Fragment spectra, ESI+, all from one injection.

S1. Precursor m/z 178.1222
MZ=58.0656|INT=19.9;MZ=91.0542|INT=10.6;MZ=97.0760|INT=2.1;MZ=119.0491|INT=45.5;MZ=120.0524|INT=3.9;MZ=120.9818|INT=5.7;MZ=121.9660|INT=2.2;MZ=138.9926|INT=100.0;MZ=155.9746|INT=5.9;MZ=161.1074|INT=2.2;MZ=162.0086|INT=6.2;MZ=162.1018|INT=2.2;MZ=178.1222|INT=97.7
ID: Ion formula C11H16NO+; adduct and structure open. Retention 463 s.

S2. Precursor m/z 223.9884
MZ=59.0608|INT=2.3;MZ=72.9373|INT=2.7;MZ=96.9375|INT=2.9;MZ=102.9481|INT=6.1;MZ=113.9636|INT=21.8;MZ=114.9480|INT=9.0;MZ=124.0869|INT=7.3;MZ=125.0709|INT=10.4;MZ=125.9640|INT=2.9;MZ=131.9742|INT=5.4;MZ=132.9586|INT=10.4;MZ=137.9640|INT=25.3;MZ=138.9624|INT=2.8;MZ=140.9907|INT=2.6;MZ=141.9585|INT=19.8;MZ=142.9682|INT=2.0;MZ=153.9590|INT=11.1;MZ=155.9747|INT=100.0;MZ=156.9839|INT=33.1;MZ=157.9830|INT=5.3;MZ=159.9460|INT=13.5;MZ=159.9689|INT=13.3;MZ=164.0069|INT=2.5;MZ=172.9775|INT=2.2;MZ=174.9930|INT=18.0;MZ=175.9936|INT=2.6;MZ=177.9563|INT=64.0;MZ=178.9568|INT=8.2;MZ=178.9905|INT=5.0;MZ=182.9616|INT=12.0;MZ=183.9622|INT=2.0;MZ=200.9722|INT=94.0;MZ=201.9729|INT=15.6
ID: Reads as inorganic or metal-containing ion. Retention 463 s.

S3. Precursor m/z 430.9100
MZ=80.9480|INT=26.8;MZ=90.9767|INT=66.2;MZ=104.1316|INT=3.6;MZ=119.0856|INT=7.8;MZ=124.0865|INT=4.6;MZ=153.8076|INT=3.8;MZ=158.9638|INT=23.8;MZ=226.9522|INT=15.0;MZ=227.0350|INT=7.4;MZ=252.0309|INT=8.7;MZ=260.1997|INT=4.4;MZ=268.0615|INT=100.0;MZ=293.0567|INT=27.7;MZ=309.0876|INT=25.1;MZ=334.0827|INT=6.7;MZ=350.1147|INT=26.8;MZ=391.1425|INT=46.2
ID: Reads as inorganic or metal-containing ion. This scan alone may not settle the call. Retention 463 s.

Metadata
Organism: Rattus norvegicus
MS platform: Q Exactive
Material: feces
Project: ONR RatStudy
